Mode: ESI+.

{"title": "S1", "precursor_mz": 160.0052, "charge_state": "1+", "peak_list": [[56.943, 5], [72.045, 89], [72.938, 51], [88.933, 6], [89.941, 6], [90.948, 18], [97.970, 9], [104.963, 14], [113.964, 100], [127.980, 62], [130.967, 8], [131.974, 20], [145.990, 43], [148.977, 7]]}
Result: Likely inorganic or metal-containing ion. Estimated probability 0.80. tR 16.5 min. CE 30.

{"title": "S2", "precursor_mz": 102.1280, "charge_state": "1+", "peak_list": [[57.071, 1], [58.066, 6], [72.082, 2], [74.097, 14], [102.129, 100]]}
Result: Likely Triethylamine, CCN(CC)CC (C6H15N, [M+H]+). Class: Organonitrogen compounds. Estimated probability 0.78. tR 16.5 min. CE 30.
Ranked candidates for C6H15N [M+H]+: Triethylamine, CCN(CC)CC 0.78 | none of these 0.22
Assigned peaks: 102.129 = precursor | 74.097 = C4H12N+ | 72.082 = C4H10N+ | 58.066 = C3H8N+ | 57.071 = C4H9+

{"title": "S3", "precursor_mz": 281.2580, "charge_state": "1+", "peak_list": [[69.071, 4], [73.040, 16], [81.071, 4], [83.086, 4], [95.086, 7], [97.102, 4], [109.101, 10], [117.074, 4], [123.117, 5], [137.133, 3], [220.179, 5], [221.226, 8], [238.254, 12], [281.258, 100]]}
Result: Precursor loses HNCO to 238.254. Candidate ion formulas, none certain: C17H33N2O+ (score 0.71, explains 57%). Assuming C17H33N2O+: peaks explained: 238.254 C16H32N+, 221.226 C16H29+, 137.133 C10H17+, 123.117 C9H15+, 109.101 C8H13+, 97.102 C7H13+, 95.086 C7H11+, 83.086 C6H11+, 81.071 C6H9+, 73.040 C2H5N2O+, 69.071 C5H9+. tR 16.8 min. CE 30.

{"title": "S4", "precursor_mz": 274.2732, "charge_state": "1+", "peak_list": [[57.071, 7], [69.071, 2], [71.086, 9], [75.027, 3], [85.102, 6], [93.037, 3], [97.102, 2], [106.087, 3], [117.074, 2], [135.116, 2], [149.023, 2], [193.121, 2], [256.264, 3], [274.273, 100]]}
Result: Precursor loses H2O to 256.264. Small ions: 106.087 C4H12NO2+, 85.102 C6H13+. tR 16.7 min. CE 30.

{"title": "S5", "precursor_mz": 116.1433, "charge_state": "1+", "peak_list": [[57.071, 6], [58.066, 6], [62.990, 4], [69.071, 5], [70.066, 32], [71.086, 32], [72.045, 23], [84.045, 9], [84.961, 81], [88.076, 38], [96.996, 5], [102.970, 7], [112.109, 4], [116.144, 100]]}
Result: Precursor loses C2H7N to 71.086. tR 16.5 min. CE 30.

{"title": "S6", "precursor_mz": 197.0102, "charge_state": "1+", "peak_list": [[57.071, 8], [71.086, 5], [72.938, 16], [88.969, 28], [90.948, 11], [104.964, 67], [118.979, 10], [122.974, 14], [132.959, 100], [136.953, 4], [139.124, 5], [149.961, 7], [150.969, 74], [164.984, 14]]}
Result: Likely inorganic or metal-containing ion. Estimated probability 0.80. tR 16.9 min. CE 30.

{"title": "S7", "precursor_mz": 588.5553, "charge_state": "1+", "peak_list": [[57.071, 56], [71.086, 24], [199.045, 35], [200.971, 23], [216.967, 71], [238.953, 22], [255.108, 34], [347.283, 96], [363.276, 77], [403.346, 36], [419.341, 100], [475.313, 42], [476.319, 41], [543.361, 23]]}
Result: Small ions: 71.086 C5H11+. tR 16.7 min. CE 30.

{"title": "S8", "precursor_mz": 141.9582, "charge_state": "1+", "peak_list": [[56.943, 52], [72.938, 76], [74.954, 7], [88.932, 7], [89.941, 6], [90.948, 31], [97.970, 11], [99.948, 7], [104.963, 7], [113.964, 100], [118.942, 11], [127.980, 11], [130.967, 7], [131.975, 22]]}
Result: Likely inorganic or metal-containing ion. Estimated probability 0.80. tR 16.6 min. CE 30.

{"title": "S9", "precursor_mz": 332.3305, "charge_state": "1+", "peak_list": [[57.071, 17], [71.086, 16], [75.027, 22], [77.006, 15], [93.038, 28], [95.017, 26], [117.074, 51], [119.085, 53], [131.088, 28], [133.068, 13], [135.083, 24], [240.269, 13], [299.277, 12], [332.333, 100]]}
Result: C23H42N+; most likely C23H42N as [M]+. No structure assigned. Some main peaks are unassigned, so the spectrum may be mixed. tR 16.6 min. CE 30.

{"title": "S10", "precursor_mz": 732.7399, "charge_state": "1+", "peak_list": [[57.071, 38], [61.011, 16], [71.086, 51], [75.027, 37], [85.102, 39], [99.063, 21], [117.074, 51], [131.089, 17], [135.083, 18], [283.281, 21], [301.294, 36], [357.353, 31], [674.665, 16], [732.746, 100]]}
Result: Small ions: 85.102 C6H13+, 57.071 C4H9+. tR 16.7 min. CE 30.

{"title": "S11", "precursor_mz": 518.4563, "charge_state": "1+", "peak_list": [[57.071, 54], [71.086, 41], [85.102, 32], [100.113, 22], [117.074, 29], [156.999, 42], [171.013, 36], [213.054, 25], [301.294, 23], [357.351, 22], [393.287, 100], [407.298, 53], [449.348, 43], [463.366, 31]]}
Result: Small ions: 100.113 C6H14N+, 85.102 C6H13+. tR 16.6 min. CE 30.

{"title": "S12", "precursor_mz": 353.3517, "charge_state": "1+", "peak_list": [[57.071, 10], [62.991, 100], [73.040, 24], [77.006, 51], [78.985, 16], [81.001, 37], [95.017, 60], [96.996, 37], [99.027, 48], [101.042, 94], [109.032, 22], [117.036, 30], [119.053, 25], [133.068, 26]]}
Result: Small ions: 73.040 C2H5N2O+. tR 16.6 min. CE 30.

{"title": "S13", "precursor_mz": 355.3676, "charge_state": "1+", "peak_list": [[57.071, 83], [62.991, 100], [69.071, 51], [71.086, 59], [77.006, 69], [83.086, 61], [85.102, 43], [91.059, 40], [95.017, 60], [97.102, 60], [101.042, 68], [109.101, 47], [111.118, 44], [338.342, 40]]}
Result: Composition C22H47N2O+; not identified further. This scan alone may not settle the call. tR 16.7 min. CE 30.

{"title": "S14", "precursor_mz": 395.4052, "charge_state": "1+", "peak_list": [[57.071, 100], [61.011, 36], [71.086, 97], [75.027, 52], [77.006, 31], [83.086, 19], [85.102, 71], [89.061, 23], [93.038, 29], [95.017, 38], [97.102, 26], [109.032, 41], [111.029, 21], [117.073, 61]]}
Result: Small ions: 97.102 C7H13+, 85.102 C6H13+, 83.086 C6H11+, 71.086 C5H11+. tR 16.6 min. CE 30.

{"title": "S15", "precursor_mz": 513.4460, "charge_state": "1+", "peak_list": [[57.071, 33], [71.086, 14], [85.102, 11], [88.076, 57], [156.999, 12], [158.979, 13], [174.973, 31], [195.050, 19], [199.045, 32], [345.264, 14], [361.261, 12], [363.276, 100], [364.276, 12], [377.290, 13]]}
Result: Small ions: 88.076 C4H10NO+, 85.102 C6H13+, 71.086 C5H11+. tR 16.8 min. CE 30.

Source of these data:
Source: Homo sapiens
MS platform: Agilent 6545 QTOF
Sample metadata: extract: 80% methanol; genotype: control (empty vector); material: breast cancer cells; strain: MDA-MB-231; chromatography: Reversed phase; Agilent InfityLab Poroshell 120 SB-C18 (100 x 2.1mm, 2.7um)
Data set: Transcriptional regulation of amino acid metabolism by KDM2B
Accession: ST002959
